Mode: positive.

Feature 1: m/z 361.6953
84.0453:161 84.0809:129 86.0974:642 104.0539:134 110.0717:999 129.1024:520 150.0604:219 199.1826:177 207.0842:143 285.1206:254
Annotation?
Small ions: 110.0717 C5H8N3+, 86.0974 C5H12N+, 84.0809 C5H10N+, 84.0453 C4H6NO+. Possible markers: 110.0717 (histidine immonium), 86.0974 (leucine or isoleucine immonium), 84.0453 (glutamate or glutamine fragment). RT 3.1 min.

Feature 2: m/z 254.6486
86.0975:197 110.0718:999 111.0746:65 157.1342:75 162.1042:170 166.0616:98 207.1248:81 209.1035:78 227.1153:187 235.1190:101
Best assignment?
No annotation. RT 3.2 min.

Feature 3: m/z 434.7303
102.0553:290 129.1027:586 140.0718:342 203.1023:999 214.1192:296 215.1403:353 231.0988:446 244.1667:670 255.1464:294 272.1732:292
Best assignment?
Small ions: 140.0718 C7H10NO2+, 102.0553 C4H8NO2+. RT 3.2 min.

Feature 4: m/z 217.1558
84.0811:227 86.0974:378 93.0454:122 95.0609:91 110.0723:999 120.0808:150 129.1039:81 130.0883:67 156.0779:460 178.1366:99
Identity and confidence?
Small ions: 86.0974 C5H12N+, 84.0811 C5H10N+. Possible markers: 86.0974 (leucine or isoleucine immonium), 84.0811 (lysine or pipecolate immonium). RT 3.2 min.

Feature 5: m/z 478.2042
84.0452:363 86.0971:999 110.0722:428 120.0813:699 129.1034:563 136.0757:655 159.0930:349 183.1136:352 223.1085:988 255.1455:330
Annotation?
Formula candidates: C19H32N3O11+ (score 0.13, explains 100%). Small ions: 86.0971 C5H12N+, 84.0452 C4H6NO+. Possible markers: 86.0971 (leucine or isoleucine immonium), 84.0452 (glutamate or glutamine fragment). RT 3.3 min.

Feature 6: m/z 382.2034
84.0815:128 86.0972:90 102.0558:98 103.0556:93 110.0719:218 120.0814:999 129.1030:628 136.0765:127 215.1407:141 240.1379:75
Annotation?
Small ions: 103.0556 C8H7+, 102.0558 C4H8NO2+, 86.0972 C5H12N+, 84.0815 C5H10N+. RT 3.3 min.

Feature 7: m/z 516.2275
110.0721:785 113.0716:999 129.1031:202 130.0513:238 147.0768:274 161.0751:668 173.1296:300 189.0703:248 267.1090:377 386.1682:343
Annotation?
Small ions: 147.0768 C5H11N2O3+, 130.0513 C5H8NO3+, 113.0716 C5H9N2O+. RT 3.3 min.

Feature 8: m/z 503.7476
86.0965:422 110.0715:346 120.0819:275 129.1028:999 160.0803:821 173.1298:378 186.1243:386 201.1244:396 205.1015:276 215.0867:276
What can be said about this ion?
Small ions: 110.0715 C5H8N3+, 86.0965 C5H12N+. Possible markers: 110.0715 (histidine immonium), 86.0965 (leucine or isoleucine immonium). RT 3.4 min.

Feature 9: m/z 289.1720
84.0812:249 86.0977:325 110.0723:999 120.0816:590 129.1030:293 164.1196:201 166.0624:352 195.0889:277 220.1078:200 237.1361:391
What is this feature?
Small ions: 86.0977 C5H12N+, 84.0812 C5H10N+. Possible markers: 86.0977 (leucine or isoleucine immonium), 84.0812 (lysine or pipecolate immonium). RT 3.4 min.

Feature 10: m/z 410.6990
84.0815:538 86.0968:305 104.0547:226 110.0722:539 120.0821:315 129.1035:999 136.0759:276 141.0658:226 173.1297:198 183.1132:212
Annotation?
Small ions: 86.0968 C5H12N+, 84.0815 C5H10N+. Possible markers: 86.0968 (leucine or isoleucine immonium), 84.0815 (lysine or pipecolate immonium). RT 3.4 min.

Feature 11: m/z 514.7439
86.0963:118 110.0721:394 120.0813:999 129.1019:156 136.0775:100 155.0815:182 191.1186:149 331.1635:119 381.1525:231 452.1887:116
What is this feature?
Small ions: 136.0775 C8H10NO+, 86.0963 C5H12N+. RT 3.4 min.

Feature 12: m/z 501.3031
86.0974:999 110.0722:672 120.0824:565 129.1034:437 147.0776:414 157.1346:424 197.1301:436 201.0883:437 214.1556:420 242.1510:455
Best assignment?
Ion formula probably C22H41N6O7+. A better scan would help confirm this. RT 3.5 min.
Peak assignments: 242.1510 C11H20N3O3+; 214.1556 C10H20N3O2+; 201.0883 C8H13N2O4+; 197.1301 C10H17N2O2+; 157.1346 C8H17N2O+; 147.0776 C5H11N2O3+; 110.0722 C5H8N3+; 86.0974 C5H12N+

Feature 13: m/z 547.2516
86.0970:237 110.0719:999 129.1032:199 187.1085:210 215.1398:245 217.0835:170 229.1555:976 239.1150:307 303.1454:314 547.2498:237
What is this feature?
Likely formula C25H34N6O8 ([M+H]+, ion C25H35N6O8+). Likely class: Polypeptides. A better scan would help confirm this. RT 3.6 min.
Peak assignments: 547.2498 C25H35N6O8+ precursor; 229.1555 C11H21N2O3+; 215.1398 C10H19N2O3+; 187.1085 C8H15N2O3+; 110.0719 C5H8N3+; 86.0970 C5H12N+

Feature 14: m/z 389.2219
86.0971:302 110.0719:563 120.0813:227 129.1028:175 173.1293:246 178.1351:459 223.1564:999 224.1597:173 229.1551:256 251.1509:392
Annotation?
Small ions: 86.0971 C5H12N+. Possible markers: 86.0971 (leucine or isoleucine immonium). RT 3.6 min.

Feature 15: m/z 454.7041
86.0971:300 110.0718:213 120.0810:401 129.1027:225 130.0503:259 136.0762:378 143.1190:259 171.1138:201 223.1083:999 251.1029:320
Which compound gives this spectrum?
Small ions: 130.0503 C5H8NO3+, 86.0971 C5H12N+. Possible markers: 86.0971 (leucine or isoleucine immonium). RT 3.7 min.

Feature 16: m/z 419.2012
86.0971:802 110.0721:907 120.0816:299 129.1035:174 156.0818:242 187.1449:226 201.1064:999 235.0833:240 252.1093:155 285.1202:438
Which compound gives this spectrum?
Small ions: 156.0818 C11H10N+, 86.0971 C5H12N+. Possible markers: 86.0971 (leucine or isoleucine immonium). RT 3.8 min.

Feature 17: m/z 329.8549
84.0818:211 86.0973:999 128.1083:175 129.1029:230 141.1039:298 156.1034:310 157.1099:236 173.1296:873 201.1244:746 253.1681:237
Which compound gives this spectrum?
Small ions: 128.1083 C7H14NO+, 86.0973 C5H12N+, 84.0818 C5H10N+. Possible markers: 86.0973 (leucine or isoleucine immonium), 84.0818 (lysine or pipecolate immonium). RT 3.8 min.

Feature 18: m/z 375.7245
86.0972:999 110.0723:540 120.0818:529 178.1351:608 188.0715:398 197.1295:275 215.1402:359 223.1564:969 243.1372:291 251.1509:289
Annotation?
Small ions: 86.0972 C5H12N+. Possible markers: 86.0972 (leucine or isoleucine immonium). RT 3.9 min.

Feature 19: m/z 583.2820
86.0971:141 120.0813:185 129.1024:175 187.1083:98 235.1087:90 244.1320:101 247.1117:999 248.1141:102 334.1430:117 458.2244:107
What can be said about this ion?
Small ions: 86.0971 C5H12N+. RT 3.9 min.

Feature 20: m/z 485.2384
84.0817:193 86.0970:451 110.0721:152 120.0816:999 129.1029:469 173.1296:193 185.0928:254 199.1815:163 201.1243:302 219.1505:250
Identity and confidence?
Small ions: 86.0970 C5H12N+, 84.0817 C5H10N+. Possible markers: 86.0970 (leucine or isoleucine immonium), 84.0817 (lysine or pipecolate immonium). RT 3.9 min.

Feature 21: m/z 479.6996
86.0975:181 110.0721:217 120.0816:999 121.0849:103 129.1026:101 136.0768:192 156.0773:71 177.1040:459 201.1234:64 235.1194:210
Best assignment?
Small ions: 156.0773 C6H10N3O2+, 86.0975 C5H12N+. Possible markers: 86.0975 (leucine or isoleucine immonium). RT 4.0 min.

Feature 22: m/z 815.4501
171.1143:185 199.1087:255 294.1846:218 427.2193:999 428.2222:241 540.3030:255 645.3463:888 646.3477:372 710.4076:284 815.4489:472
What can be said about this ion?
Not annotated. RT 4.0 min.

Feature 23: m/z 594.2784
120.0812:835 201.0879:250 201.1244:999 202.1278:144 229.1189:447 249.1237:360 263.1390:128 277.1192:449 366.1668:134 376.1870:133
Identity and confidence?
Ion formula probably C27H40N5O10+. RT 4.0 min.
Peak assignments: 366.1668 C17H24N3O6+; 277.1192 C14H17N2O4+; 229.1189 C10H17N2O4+; 201.1244 C9H17N2O3+; 201.0879 C8H13N2O4+

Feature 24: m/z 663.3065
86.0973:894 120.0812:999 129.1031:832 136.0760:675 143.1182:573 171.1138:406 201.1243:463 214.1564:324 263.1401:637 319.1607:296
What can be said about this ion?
Small ions: 86.0973 C5H12N+. Possible markers: 86.0973 (leucine or isoleucine immonium). RT 4.0 min.

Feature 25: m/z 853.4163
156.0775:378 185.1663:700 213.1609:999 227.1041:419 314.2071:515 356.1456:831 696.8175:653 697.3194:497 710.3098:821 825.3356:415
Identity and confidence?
Small ions: 156.0775 C6H10N3O2+. RT 4.0 min.

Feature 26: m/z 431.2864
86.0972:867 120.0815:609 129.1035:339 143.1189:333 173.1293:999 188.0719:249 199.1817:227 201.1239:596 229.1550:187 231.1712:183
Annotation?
Formula candidates: C20H39N4O6+ (score 0.14, explains 97%). Small ions: 86.0972 C5H12N+. Possible markers: 86.0972 (leucine or isoleucine immonium). RT 4.0 min.

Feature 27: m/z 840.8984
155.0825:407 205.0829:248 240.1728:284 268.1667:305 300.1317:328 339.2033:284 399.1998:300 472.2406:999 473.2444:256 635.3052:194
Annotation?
No annotation. RT 4.1 min.

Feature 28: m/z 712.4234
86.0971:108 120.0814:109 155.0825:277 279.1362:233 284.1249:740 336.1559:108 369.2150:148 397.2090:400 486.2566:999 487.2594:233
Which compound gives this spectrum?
Likely formula C33H57N7O10 ([M+H]+, ion C33H58N7O10+). RT 4.1 min.
Peak assignments: 284.1249 C12H18N3O5+; 155.0825 C7H11N2O2+; 86.0971 C5H12N+

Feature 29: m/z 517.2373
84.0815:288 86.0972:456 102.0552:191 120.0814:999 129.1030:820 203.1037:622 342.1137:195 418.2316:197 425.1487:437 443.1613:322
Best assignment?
Small ions: 102.0552 C4H8NO2+, 86.0972 C5H12N+, 84.0815 C5H10N+. Possible markers: 86.0972 (leucine or isoleucine immonium), 84.0815 (lysine or pipecolate immonium). RT 4.1 min.

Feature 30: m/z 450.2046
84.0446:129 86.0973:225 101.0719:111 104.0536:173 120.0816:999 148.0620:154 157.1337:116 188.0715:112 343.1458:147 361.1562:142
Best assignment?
Small ions: 101.0719 C4H9N2O+, 86.0973 C5H12N+, 84.0446 C4H6NO+. Possible markers: 86.0973 (leucine or isoleucine immonium). RT 4.2 min.

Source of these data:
Species: Kyphosus
MS platform: maXis
Gut section: pyloric caeca
Extract: 50% MeOH/H2O
Method: polar C18, ESI positive, DDA, maXis HD
Material: gut digesta
Title: Fishgut Samples from Kona June 2019
Keywords: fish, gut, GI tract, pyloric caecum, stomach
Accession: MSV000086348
